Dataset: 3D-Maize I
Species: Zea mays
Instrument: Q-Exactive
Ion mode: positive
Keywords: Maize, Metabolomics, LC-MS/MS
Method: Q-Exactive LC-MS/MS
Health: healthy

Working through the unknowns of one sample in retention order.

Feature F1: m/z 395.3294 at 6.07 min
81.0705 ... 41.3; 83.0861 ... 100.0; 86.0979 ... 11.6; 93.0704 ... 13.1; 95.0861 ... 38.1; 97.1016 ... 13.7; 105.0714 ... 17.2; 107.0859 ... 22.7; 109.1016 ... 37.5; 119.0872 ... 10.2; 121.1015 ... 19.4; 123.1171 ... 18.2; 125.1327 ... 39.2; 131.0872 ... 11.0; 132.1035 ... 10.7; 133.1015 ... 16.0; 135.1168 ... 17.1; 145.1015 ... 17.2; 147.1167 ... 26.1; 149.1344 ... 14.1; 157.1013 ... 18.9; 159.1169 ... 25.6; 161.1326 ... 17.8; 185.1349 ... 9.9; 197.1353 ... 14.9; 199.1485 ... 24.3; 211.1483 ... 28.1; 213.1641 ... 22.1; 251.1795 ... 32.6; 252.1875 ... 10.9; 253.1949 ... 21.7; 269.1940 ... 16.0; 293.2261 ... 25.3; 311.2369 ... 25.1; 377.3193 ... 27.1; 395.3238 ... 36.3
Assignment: Precursor loses H2O to 377.3193. Small ions: 161.1326 C12H17+, 159.1169 C12H15+, 157.1013 C12H13+, 147.1167 C11H15+, 145.1015 C11H13+, 135.1168 C10H15+, 133.1015 C10H13+, 125.1327 C9H17+, 123.1171 C9H15+, 121.1015 C9H13+, 109.1016 C8H13+, 107.0859 C8H11+, 97.1016 C7H13+, 95.0861 C7H11+, 93.0704 C7H9+, 83.0861 C6H11+, 81.0705 C6H9+.

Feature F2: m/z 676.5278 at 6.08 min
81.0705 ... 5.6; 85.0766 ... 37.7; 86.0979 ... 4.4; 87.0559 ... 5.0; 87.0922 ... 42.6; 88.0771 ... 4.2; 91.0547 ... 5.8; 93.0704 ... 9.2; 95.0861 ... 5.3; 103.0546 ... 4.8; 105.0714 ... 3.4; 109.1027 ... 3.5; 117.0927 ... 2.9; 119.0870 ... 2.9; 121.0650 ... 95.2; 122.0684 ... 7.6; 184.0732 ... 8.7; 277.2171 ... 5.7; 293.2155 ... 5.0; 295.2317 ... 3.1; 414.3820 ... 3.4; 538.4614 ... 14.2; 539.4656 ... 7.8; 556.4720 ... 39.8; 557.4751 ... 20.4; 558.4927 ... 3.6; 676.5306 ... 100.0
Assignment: Small ions: 103.0546 C8H7+, 95.0861 C7H11+, 93.0704 C7H9+, 91.0547 C7H7+, 87.0922 C4H11N2+, 87.0559 C3H7N2O+, 85.0766 C4H9N2+, 81.0705 C6H9+.

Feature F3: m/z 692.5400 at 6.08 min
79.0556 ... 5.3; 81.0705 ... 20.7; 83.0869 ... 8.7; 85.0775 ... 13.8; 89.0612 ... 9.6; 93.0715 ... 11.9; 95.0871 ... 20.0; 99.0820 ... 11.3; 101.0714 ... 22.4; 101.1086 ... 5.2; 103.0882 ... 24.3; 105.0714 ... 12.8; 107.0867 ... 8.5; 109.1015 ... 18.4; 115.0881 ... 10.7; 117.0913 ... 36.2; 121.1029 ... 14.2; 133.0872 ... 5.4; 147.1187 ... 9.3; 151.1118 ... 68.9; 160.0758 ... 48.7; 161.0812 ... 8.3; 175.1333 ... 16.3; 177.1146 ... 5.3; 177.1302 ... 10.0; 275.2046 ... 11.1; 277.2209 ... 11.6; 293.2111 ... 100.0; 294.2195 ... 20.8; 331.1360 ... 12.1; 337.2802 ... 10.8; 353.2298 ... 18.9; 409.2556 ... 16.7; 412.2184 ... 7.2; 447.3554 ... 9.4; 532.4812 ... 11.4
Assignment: Small ions: 117.0913 C6H13O2+, 109.1015 C8H13+, 101.0714 C4H9N2O+, 81.0705 C6H9+.

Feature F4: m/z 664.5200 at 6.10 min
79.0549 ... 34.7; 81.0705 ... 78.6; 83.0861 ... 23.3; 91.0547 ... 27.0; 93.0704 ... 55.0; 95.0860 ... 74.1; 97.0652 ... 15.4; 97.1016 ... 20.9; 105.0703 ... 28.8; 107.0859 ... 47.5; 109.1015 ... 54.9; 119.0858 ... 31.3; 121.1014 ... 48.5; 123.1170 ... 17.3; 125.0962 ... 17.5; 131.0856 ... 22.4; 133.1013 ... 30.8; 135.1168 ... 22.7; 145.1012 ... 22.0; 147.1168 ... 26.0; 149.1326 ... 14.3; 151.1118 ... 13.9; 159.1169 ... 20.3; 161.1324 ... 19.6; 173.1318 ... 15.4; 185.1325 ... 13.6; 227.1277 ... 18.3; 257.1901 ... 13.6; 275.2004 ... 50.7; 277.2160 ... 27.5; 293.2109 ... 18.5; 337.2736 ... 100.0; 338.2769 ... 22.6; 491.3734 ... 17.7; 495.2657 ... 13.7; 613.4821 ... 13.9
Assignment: Small ions: 161.1324 C12H17+, 159.1169 C12H15+, 149.1326 C11H17+, 147.1168 C11H15+, 145.1012 C11H13+, 135.1168 C10H15+, 133.1013 C10H13+, 131.0856 C10H11+, 123.1170 C9H15+, 121.1014 C9H13+, 119.0858 C9H11+, 109.1015 C8H13+, 107.0859 C8H11+, 105.0703 C8H9+, 97.1016 C7H13+, 97.0652 C6H9O+, 95.0860 C7H11+, 93.0704 C7H9+, 91.0547 C7H7+, 83.0861 C6H11+, 81.0705 C6H9+, 79.0549 C6H7+. Possible markers: 91.0547 (benzyl or tropylium).

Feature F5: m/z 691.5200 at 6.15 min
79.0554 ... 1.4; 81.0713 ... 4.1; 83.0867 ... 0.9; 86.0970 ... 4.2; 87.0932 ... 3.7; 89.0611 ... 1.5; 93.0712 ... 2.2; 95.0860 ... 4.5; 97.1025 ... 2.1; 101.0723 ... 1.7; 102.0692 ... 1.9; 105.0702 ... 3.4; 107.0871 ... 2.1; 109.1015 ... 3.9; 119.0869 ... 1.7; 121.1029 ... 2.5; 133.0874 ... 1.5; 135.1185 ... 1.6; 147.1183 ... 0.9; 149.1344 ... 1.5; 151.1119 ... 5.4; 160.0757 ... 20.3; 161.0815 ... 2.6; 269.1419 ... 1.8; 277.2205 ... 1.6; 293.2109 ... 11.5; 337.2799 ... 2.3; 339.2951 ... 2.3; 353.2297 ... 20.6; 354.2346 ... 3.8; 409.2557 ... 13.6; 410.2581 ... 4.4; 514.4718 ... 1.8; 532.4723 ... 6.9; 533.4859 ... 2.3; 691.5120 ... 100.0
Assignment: Small ions: 109.1015 C8H13+, 105.0702 C8H9+, 95.0860 C7H11+, 86.0970 C5H12N+. Possible markers: 86.0970 (leucine or isoleucine immonium).

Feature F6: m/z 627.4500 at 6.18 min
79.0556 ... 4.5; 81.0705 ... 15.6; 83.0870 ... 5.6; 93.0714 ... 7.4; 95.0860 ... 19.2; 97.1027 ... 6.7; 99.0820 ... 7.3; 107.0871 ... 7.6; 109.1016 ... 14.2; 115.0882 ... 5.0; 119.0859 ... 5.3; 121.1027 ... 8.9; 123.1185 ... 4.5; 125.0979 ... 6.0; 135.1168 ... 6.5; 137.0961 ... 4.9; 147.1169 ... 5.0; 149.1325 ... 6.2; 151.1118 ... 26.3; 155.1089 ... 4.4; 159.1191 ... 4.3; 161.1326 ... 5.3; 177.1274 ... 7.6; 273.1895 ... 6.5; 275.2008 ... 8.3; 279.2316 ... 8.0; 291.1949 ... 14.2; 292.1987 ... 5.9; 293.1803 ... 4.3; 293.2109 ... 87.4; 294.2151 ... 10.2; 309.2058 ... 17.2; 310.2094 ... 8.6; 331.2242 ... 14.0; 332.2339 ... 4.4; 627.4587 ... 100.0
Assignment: Small ions: 161.1326 C12H17+, 149.1325 C11H17+, 147.1169 C11H15+, 135.1168 C10H15+, 119.0859 C9H11+, 109.1016 C8H13+, 95.0860 C7H11+, 81.0705 C6H9+.

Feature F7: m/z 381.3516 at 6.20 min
81.0705 ... 44.6 (C6H9+); 83.0861 ... 13.1 (C6H11+); 85.1018 ... 8.4 (C6H13+); 91.0548 ... 6.2 (C7H7+); 93.0705 ... 12.1 (C7H9+); 95.0860 ... 29.6 (C7H11+); 97.1016 ... 15.1 (C7H13+); 105.0703 ... 16.6 (C8H9+); 107.0860 ... 17.3 (C8H11+); 109.1016 ... 19.5 (C8H13+); 111.1171 ... 10.3 (C8H15+); 117.0702 ... 10.3 (C9H9+); 119.0859 ... 9.9 (C9H11+); 121.1015 ... 8.6 (C9H13+); 123.1170 ... 11.1 (C9H15+); 131.0856 ... 15.6 (C10H11+); 133.1013 ... 34.6 (C10H13+); 135.1188 ... 8.1; 137.1331 ... 5.2 (C10H17+); 145.1012 ... 53.5 (C11H13+); 146.1066 ... 5.8; 147.1189 ... 32.9; 149.1347 ... 6.2; 157.1013 ... 10.2 (C12H13+); 159.1169 ... 49.0 (C12H15+); 160.1207 ... 6.9; 161.1328 ... 9.9 (C12H17+); 173.1326 ... 16.9 (C13H17+); 185.1352 ... 6.0; 187.1484 ... 7.5 (C14H19+); 199.1482 ... 8.8 (C15H19+); 201.1640 ... 5.5 (C15H21+); 213.1640 ... 7.9 (C16H21+); 241.1952 ... 9.7 (C18H25+); 255.2109 ... 7.0 (C19H27+); 381.3516 ... 100.0 (precursor)
Assignment: Likely formula C28H48O2 ([M+H-2H2O]+, ion C28H45+).
Chance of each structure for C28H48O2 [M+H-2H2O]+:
- CC(C)C(C)CCC(C)C1CCC2C3C(O)C=C4CC(O)CCC4(C)C3CCC12C (0.10)
- other (0.90)

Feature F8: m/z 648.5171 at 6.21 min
79.0549 ... 42.2 (C6H7+); 81.0705 ... 100.0 (C6H9+); 83.0861 ... 24.5 (C6H11+); 91.0548 ... 28.1 (C7H7+); 93.0704 ... 68.3 (C7H9+); 95.0860 ... 99.8 (C7H11+); 97.1016 ... 23.8 (C7H13+); 99.0809 ... 17.5 (C6H11O+); 105.0714 ... 34.9; 107.0859 ... 51.7 (C8H11+); 109.1015 ... 59.4 (C8H13+); 119.0858 ... 43.9 (C9H11+); 121.1014 ... 59.6 (C9H13+); 123.1170 ... 24.9 (C9H15+); 131.0874 ... 20.3; 133.1013 ... 51.4 (C10H13+); 135.1169 ... 51.9 (C10H15+); 145.1013 ... 29.9 (C11H13+); 147.1169 ... 38.8 (C11H15+); 149.1345 ... 34.4; 159.1170 ... 24.7 (C12H15+); 161.1348 ... 31.2; 173.1350 ... 27.0; 191.1797 ... 28.9 (C14H23+); 209.1932 ... 25.1; 241.1974 ... 17.1; 241.2200 ... 31.2; 259.2053 ... 36.6 (C18H27O+); 261.2212 ... 22.2 (C18H29O+); 277.2163 ... 77.3 (C18H29O2+); 278.2193 ... 19.5; 293.2112 ... 26.6 (C18H29O3+); 309.2427 ... 32.5 (C19H33O3+); 335.2579 ... 47.7 (C21H35O3+); 337.2730 ... 42.3 (C21H37O3+); 613.4846 ... 25.9 (C39H65O5+)
Assignment: Best ion formula, uncertain: C39H70NO6+.

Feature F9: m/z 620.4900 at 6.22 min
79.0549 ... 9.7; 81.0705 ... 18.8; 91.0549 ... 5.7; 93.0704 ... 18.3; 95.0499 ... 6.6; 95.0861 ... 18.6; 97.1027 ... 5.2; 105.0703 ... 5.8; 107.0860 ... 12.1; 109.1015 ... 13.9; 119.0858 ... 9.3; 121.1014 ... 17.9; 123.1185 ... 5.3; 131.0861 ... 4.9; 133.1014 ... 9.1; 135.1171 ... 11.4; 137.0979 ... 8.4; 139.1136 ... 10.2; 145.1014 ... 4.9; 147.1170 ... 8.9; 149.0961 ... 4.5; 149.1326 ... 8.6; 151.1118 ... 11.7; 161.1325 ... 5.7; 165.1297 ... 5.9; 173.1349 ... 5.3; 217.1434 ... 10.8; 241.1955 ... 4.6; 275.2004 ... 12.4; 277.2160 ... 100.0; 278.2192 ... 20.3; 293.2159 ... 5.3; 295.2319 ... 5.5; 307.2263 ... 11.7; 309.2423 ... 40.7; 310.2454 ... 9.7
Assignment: Small ions: 161.1325 C12H17+, 149.1326 C11H17+, 147.1170 C11H15+, 135.1171 C10H15+, 133.1014 C10H13+, 121.1014 C9H13+, 119.0858 C9H11+, 109.1015 C8H13+, 107.0860 C8H11+, 105.0703 C8H9+, 95.0861 C7H11+, 95.0499 C6H7O+, 93.0704 C7H9+, 91.0549 C7H7+, 81.0705 C6H9+, 79.0549 C6H7+. Candidate ion formulas, none certain: C37H66NO6+ (87% of fragment height).

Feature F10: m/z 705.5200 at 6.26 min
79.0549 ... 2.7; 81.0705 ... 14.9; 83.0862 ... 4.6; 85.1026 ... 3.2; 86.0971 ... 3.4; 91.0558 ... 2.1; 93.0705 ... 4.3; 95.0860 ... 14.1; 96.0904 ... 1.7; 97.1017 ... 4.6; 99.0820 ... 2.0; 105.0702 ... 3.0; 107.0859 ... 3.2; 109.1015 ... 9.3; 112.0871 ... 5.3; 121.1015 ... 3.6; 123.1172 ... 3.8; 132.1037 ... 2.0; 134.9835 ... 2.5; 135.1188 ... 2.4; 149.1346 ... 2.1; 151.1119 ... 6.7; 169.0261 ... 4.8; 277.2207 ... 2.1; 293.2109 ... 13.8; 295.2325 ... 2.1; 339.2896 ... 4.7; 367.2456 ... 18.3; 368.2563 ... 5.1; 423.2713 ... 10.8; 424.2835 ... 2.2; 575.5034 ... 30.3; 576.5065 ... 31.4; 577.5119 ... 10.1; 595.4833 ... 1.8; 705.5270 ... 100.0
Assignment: Small ions: 123.1172 C9H15+, 121.1015 C9H13+, 112.0871 C5H10N3+, 109.1015 C8H13+, 107.0859 C8H11+, 105.0702 C8H9+, 97.1017 C7H13+, 95.0860 C7H11+, 93.0705 C7H9+, 86.0971 C5H12N+, 83.0862 C6H11+, 81.0705 C6H9+, 79.0549 C6H7+.

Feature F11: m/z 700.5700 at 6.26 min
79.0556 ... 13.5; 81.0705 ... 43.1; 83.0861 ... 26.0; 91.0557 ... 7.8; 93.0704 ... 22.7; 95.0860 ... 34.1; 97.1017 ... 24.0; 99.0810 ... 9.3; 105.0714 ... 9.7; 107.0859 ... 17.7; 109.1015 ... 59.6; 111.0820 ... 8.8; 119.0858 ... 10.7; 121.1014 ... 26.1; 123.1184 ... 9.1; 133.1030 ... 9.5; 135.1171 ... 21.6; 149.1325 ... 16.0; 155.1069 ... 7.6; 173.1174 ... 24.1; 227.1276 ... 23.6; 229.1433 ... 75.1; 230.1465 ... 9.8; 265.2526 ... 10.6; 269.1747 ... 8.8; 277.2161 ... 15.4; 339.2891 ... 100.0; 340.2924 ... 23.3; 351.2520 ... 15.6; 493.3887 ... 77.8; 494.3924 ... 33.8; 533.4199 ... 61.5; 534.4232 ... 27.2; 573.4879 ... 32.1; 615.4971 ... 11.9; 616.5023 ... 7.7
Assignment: Small ions: 149.1325 C11H17+, 135.1171 C10H15+, 121.1014 C9H13+, 119.0858 C9H11+, 109.1015 C8H13+, 107.0859 C8H11+, 99.0810 C6H11O+, 97.1017 C7H13+, 95.0860 C7H11+, 93.0704 C7H9+, 83.0861 C6H11+, 81.0705 C6H9+.

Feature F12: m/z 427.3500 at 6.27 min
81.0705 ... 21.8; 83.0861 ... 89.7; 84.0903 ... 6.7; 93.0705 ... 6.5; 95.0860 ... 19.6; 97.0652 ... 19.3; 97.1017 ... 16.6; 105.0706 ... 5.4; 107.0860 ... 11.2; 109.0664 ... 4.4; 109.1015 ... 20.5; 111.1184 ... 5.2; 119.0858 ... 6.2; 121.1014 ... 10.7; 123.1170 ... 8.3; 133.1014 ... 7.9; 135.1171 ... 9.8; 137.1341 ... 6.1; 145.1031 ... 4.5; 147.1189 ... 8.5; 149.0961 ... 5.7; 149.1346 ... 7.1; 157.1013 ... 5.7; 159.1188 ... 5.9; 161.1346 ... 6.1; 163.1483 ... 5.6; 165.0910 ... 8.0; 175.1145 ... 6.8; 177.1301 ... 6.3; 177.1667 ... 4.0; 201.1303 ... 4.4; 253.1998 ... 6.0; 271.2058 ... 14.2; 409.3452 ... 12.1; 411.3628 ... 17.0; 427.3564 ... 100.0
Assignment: Small ions: 163.1483 C12H19+, 157.1013 C12H13+, 135.1171 C10H15+, 133.1014 C10H13+, 123.1170 C9H15+, 121.1014 C9H13+, 119.0858 C9H11+, 109.1015 C8H13+, 107.0860 C8H11+, 105.0706 C8H9+, 97.1017 C7H13+, 97.0652 C6H9O+, 95.0860 C7H11+, 93.0705 C7H9+, 83.0861 C6H11+, 81.0705 C6H9+.

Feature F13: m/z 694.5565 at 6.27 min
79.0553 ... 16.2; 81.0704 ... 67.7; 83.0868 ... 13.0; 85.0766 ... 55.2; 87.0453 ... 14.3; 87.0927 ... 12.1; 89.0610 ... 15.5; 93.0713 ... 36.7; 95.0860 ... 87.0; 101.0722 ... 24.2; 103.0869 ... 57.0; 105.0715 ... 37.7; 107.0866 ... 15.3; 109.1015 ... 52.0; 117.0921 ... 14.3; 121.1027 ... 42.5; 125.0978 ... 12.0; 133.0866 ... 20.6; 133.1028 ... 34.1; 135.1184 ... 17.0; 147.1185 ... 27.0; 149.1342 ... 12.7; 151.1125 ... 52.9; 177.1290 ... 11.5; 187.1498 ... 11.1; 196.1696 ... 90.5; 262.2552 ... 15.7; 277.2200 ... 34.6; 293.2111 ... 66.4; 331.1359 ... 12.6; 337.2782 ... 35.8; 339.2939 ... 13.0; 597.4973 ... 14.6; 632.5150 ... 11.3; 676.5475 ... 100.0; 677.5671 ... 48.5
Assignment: Precursor loses H2O to 676.5475. Small ions: 151.1125 C10H15O+, 133.0866 C6H13O3+, 117.0921 C6H13O2+, 109.1015 C8H13+, 103.0869 C4H11N2O+, 95.0860 C7H11+, 87.0927 C4H11N2+, 85.0766 C4H9N2+, 81.0704 C6H9+. Possible markers: 133.0866 (polyethylene glycol unit).

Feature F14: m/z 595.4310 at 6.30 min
79.0548 ... 2.3 (C6H7+); 81.0705 ... 16.2 (C6H9+); 83.0861 ... 3.3 (C6H11+); 85.1018 ... 3.5 (C6H13+); 91.0547 ... 2.2 (C7H7+); 93.0703 ... 3.8 (C7H9+); 95.0860 ... 15.7 (C7H11+); 97.1016 ... 3.4 (C7H13+); 99.0819 ... 2.9; 107.0859 ... 3.9 (C8H11+); 109.1015 ... 8.6 (C8H13+); 113.0964 ... 3.2 (C7H13O+); 119.0858 ... 2.1 (C9H11+); 121.1013 ... 4.7 (C9H13+); 123.1170 ... 4.9 (C9H15+); 133.1013 ... 3.5 (C10H13+); 135.1169 ... 4.2 (C10H15+); 137.1324 ... 3.6 (C10H17+); 147.1167 ... 5.1 (C11H15+); 149.1345 ... 3.2; 151.1119 ... 2.4 (C10H15O+); 161.1328 ... 3.2 (C12H17+); 173.1349 ... 2.2; 243.2108 ... 2.1 (C18H27+); 261.2206 ... 2.5; 279.2315 ... 20.4; 280.2349 ... 7.3; 315.1929 ... 12.6 (C18H28NaO3+); 316.1968 ... 3.0; 317.2083 ... 6.6 (C18H30NaO3+); 319.2242 ... 9.3 (C18H32NaO3+); 397.3831 ... 3.3; 398.3854 ... 2.4; 559.4726 ... 4.4; 560.4753 ... 4.5; 595.4329 ... 100.0 (precursor)
Assignment: Best ion formula, uncertain: C36H60NaO5+. This ion alone may not settle the call.

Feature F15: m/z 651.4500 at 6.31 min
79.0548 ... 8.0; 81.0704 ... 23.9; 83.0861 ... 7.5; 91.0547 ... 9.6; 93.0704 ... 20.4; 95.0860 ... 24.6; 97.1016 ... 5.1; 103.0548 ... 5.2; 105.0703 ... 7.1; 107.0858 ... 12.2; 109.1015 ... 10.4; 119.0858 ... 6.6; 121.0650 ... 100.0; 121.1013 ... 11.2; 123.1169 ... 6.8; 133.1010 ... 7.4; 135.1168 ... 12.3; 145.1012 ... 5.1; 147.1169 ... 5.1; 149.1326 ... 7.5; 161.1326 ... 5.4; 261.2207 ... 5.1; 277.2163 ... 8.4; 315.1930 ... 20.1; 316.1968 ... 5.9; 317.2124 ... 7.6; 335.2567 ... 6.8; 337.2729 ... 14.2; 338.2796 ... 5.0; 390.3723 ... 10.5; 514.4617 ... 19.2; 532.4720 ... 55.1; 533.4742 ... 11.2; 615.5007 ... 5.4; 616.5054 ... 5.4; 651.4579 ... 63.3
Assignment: Small ions: 161.1326 C12H17+, 149.1326 C11H17+, 147.1169 C11H15+, 145.1012 C11H13+, 135.1168 C10H15+, 133.1010 C10H13+, 123.1169 C9H15+, 121.1013 C9H13+, 119.0858 C9H11+, 109.1015 C8H13+, 107.0858 C8H11+, 105.0703 C8H9+, 103.0548 C8H7+, 97.1016 C7H13+, 95.0860 C7H11+, 93.0704 C7H9+, 91.0547 C7H7+, 83.0861 C6H11+, 81.0704 C6H9+, 79.0548 C6H7+. Candidate ion formulas, none certain: C36H64N2O6P+ (100% of fragment height).

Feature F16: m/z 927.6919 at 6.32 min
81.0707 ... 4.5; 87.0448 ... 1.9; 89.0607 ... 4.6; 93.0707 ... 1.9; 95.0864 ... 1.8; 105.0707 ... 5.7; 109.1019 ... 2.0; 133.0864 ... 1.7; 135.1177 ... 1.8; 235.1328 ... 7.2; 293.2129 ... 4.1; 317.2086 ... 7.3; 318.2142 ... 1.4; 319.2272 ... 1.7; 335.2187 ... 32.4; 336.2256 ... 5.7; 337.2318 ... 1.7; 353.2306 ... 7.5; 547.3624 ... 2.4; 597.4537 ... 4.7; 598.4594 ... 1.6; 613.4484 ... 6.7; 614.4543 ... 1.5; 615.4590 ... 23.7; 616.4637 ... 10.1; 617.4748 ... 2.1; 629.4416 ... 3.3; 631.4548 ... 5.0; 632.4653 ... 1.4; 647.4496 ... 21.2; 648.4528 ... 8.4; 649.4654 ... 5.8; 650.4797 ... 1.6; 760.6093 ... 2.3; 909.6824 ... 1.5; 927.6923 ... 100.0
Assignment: Small ions: 135.1177 C10H15+, 133.0864 C6H13O3+, 109.1019 C8H13+, 105.0707 C8H9+, 95.0864 C7H11+, 93.0707 C7H9+, 89.0607 C4H9O2+, 87.0448 C4H7O2+, 81.0707 C6H9+.
